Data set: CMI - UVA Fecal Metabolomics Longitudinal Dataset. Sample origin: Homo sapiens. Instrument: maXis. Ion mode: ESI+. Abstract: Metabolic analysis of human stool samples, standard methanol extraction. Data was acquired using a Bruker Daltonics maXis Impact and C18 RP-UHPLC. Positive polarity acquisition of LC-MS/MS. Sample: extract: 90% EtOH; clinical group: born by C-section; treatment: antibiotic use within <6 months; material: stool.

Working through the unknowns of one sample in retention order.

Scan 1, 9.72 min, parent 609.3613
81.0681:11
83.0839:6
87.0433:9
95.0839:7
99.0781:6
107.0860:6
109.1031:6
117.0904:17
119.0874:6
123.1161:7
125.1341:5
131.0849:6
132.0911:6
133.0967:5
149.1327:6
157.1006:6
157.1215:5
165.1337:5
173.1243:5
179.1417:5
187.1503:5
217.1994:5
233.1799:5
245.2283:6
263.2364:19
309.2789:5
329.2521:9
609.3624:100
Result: Low-mass fragments fit 157.1006 C12H13+, 149.1327 C11H17+, 133.0967 C5H13N2O2+, 131.0849 C10H11+, 117.0904 C6H13O2+. No confident formula. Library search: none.

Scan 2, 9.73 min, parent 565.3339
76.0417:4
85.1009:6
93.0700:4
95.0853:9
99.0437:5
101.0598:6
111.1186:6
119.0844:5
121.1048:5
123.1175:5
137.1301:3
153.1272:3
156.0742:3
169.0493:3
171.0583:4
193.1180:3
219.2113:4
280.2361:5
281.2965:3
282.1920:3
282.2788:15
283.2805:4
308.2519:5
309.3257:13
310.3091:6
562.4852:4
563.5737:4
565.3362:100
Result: Low-mass fragments fit 169.0493 C8H9O4+, 153.1272 C10H17O+, 101.0598 C5H9O2+, 99.0437 C5H7O2+, 95.0853 C7H11+, 93.0700 C7H9+, 85.1009 C6H13+. No confident formula. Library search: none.

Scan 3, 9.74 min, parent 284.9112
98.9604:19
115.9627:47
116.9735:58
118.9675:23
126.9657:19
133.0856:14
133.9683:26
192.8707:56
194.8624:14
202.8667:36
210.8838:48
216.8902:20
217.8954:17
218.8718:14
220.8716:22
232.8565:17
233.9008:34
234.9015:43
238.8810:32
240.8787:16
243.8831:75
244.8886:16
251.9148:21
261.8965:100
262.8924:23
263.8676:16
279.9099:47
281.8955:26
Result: Likely inorganic or metal-containing ion.

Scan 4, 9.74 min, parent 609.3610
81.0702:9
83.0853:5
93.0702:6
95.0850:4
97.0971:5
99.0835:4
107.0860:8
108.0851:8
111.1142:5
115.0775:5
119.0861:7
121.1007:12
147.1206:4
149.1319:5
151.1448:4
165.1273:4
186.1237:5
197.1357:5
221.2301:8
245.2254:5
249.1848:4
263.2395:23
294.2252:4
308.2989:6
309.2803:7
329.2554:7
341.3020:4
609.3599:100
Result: Low-mass fragments fit 165.1273 C11H17O+, 149.1319 C11H17+, 121.1007 C9H13+, 95.0850 C7H11+, 93.0702 C7H9+, 83.0853 C6H11+, 81.0702 C6H9+. No confident formula. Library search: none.

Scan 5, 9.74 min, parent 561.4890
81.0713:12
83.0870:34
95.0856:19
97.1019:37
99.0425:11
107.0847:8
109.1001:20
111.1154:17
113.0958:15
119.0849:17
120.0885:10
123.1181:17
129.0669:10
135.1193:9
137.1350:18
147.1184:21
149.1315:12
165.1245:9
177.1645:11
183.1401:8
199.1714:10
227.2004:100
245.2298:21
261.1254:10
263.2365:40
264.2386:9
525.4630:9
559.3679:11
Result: Ion formula probably C36H65O4+.
Fragment ions: 263.2365 C18H31O+ | 227.2004 C14H27O2+ | 149.1315 C11H17+ | 119.0849 C9H11+ | 113.0958 C7H13O+ | 109.1001 C8H13+ | 107.0847 C8H11+ | 97.1019 C7H13+ | 95.0856 C7H11+

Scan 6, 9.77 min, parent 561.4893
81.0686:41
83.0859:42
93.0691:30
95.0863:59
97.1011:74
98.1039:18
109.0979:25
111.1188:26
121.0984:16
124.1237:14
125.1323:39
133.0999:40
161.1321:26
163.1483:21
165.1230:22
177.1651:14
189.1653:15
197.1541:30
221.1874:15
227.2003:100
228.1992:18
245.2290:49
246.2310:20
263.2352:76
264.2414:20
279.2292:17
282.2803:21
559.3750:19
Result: Ion formula probably C36H65O4+.

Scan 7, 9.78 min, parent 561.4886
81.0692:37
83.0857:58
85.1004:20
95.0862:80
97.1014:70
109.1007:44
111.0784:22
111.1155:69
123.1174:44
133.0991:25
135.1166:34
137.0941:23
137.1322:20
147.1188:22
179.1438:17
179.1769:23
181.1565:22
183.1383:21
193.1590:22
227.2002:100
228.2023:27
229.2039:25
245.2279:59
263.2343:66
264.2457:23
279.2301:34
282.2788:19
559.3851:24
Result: The ion is C36H65O4+.

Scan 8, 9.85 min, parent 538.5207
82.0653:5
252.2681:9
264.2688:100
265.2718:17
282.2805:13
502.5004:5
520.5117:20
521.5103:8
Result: Likely formula C34H67NO3 ([M+H]+, ion C34H68NO3+). This scan alone may not settle the call.
Fragment ions: 264.2688 C18H34N+ | 252.2681 C17H34N+ | 82.0653 C5H8N+

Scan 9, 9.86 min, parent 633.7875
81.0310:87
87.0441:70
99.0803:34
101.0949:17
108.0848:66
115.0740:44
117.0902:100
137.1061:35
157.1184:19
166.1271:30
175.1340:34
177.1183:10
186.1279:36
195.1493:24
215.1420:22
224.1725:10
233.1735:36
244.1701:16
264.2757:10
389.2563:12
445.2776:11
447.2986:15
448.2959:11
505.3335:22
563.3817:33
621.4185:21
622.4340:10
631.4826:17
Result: Low-mass fragments fit 99.0803 C6H11O+, 87.0441 C4H7O2+. No confident formula. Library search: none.

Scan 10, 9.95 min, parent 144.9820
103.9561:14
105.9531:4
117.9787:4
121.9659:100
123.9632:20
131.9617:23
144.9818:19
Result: Likely inorganic or metal-containing ion.

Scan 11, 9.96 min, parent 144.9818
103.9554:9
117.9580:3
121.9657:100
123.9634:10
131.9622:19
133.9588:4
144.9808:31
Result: Likely inorganic or metal-containing ion.

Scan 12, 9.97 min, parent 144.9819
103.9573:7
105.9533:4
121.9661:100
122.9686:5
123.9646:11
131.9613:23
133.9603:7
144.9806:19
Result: Likely inorganic or metal-containing ion.

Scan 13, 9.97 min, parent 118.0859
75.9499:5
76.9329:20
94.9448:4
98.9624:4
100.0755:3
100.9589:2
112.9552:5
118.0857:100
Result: The ion is C5H12NO2+. This scan alone may not settle the call.

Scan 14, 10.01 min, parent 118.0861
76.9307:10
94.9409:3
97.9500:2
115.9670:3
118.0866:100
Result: Ion formula probably C5H12NO2+.
